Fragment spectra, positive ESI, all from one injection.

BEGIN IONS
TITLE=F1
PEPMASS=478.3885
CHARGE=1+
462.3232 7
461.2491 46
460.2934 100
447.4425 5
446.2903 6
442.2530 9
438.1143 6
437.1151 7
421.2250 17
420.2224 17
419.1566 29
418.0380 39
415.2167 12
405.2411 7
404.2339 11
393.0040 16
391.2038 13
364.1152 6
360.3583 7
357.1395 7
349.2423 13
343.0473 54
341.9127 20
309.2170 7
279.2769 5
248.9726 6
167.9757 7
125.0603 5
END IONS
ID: Best ion formula, uncertain: C29H52NO4+. This scan alone may not settle the call. Much of the strong signal is not assigned to this ion. Retention time: 33.2 min.

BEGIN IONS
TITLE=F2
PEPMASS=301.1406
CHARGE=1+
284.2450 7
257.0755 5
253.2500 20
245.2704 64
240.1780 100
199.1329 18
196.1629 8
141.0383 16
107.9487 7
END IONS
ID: Ion formula C16H22NaO4+; adduct and structure open. Another ion of the same compound would help confirm this. Much of the strong signal is not assigned to this ion. Retention time: 33.3 min.

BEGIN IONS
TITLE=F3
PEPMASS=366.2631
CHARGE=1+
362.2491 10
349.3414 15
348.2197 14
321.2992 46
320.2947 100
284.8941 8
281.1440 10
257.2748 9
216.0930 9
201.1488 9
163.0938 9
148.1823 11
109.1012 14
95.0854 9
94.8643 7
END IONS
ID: Best ion formula, uncertain: C21H36NO4+. This scan alone may not settle the call. Retention time: 33.3 min.

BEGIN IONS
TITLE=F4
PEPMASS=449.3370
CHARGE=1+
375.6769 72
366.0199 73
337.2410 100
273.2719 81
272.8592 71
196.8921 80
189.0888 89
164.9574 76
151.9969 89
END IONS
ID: Best ion formula, uncertain: C26H45N2O4+. This scan alone may not settle the call. Retention time: 33.4 min.

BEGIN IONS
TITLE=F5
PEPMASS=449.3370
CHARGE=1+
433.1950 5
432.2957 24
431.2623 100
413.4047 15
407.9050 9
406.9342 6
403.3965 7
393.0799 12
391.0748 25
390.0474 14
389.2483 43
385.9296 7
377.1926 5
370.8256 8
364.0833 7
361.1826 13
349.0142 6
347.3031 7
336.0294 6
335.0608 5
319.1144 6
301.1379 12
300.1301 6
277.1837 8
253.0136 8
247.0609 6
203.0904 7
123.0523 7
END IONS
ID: Best ion formula, uncertain: C26H45N2O4+. This scan alone may not settle the call. Much of the strong signal is not assigned to this ion. Retention time: 33.4 min.

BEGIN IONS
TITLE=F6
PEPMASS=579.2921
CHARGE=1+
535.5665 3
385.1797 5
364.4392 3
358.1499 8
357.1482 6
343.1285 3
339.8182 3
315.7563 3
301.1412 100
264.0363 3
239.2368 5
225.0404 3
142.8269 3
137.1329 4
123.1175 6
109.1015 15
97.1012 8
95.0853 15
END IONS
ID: Best ion formula, uncertain: C32H44NaO8+. Confidence 0.59. Retention time: 33.4 min.
Assigned peaks: 95.0853 C7H11+; 97.1012 C7H13+; 109.1015 C8H13+; 123.1175 C9H15+; 239.2368 C16H31O+; 301.1412 C16H22NaO4+

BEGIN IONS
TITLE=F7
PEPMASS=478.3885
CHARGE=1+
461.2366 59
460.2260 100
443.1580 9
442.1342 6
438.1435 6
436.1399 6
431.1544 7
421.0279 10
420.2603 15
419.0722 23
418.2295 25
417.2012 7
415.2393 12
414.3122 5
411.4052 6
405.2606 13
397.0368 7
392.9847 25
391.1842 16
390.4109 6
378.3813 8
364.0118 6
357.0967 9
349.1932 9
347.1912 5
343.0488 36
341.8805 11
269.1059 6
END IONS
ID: Best ion formula, uncertain: C29H52NO4+. Much of the strong signal is not assigned to this ion. Retention time: 33.4 min.

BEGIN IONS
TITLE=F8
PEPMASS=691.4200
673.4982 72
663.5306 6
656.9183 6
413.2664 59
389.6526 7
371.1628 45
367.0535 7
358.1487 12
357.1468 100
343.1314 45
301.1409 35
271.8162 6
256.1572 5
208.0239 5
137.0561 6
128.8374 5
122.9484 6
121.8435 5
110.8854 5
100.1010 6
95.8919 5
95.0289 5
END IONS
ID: Best ion formula, uncertain: C40H60NaO8+. This scan alone may not settle the call. Confidence 0.65. Retention time: 33.4 min.
Assigned peaks: 301.1409 C16H22NaO4+; 343.1314 C21H20NaO3+; 357.1468 C22H22NaO3+; 371.1628 C23H24NaO3+; 413.2664 C24H38NaO4+

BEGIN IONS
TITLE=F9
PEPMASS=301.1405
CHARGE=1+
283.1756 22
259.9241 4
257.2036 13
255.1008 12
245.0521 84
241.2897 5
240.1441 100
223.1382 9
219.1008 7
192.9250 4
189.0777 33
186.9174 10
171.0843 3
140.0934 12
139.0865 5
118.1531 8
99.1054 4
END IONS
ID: Best ion formula, uncertain: C16H22NaO4+. This scan alone may not settle the call. Much of the strong signal is not assigned to this ion. Retention time: 33.5 min.

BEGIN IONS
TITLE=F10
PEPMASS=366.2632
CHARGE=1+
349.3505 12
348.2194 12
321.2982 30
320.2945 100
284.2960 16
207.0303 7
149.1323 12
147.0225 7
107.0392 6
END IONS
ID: Best ion formula, uncertain: C21H36NO4+. This scan alone may not settle the call. Retention time: 33.5 min.

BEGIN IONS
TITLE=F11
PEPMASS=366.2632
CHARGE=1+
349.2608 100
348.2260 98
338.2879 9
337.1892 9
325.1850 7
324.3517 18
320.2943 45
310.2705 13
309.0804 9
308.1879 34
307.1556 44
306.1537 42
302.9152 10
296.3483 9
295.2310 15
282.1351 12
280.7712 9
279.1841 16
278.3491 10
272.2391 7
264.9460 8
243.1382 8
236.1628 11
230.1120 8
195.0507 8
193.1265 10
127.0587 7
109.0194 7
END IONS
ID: Best ion formula, uncertain: C21H36NO4+. Much of the strong signal is not assigned to this ion. Retention time: 33.5 min.

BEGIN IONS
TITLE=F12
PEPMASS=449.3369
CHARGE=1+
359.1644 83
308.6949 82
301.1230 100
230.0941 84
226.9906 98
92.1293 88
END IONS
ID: Best ion formula, uncertain: C26H45N2O4+. This scan alone may not settle the call. Retention time: 33.6 min.

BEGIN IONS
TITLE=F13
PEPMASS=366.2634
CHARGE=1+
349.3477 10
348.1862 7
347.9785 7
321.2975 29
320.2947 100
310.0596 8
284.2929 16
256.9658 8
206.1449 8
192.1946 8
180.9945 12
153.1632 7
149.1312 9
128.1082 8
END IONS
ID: Best ion formula, uncertain: C21H36NO4+. This scan alone may not settle the call. Retention time: 33.7 min.

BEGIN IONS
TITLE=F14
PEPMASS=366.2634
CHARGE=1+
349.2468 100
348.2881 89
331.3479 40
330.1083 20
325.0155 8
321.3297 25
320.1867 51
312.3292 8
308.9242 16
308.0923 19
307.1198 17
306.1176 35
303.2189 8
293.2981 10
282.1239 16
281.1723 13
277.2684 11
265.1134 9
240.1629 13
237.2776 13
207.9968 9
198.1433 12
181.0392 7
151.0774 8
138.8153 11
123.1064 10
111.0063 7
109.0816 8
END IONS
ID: Best ion formula, uncertain: C21H36NO4+. This scan alone may not settle the call. Much of the strong signal is not assigned to this ion. Retention time: 33.7 min.

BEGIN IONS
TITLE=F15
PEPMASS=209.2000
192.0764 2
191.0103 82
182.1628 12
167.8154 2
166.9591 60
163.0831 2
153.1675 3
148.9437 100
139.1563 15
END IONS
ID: Likely siloxane background ion. This scan alone may not settle the call. Confidence 0.75. Retention time: 33.7 min.

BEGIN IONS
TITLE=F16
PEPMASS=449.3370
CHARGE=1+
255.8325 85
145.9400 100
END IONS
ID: Best ion formula, uncertain: C26H45N2O4+. This scan alone may not settle the call. Retention time: 33.8 min.

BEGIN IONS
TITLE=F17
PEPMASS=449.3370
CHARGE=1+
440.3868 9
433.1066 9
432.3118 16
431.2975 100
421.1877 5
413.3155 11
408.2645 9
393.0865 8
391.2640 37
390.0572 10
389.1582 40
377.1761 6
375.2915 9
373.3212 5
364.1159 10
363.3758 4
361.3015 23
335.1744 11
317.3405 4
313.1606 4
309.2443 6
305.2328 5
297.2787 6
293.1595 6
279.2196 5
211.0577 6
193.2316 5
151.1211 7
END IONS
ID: Best ion formula, uncertain: C26H45N2O4+. This scan alone may not settle the call. Much of the strong signal is not assigned to this ion. Retention time: 33.8 min.

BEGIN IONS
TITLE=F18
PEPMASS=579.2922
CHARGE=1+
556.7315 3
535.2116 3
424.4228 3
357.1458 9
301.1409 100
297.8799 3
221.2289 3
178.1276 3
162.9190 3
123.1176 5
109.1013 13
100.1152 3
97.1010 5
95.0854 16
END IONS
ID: Best ion formula, uncertain: C32H44NaO8+. Confidence 0.59. Retention time: 33.8 min.
Assigned peaks: 95.0854 C7H11+; 97.1010 C7H13+; 109.1013 C8H13+; 123.1176 C9H15+; 301.1409 C16H22NaO4+; 357.1458 C22H22NaO3+

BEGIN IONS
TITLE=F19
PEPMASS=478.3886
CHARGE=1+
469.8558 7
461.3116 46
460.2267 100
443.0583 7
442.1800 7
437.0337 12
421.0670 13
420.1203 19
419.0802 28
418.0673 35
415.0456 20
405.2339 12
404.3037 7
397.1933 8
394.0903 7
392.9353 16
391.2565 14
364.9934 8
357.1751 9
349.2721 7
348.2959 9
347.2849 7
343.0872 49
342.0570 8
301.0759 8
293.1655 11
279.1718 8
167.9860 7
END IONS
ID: Best ion formula, uncertain: C29H52NO4+. Much of the strong signal is not assigned to this ion. Retention time: 33.8 min.

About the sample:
Organism: Homo sapiens
MS platform: LTQ Velos ETD
Preparation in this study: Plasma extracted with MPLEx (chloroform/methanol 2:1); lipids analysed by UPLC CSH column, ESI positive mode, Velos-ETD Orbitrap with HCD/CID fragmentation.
This injection: clinical group: undiagnosed disease network participant (proband or relative); method: LC-MS/MS lipidomics, positive mode; material: blood plasma
Project: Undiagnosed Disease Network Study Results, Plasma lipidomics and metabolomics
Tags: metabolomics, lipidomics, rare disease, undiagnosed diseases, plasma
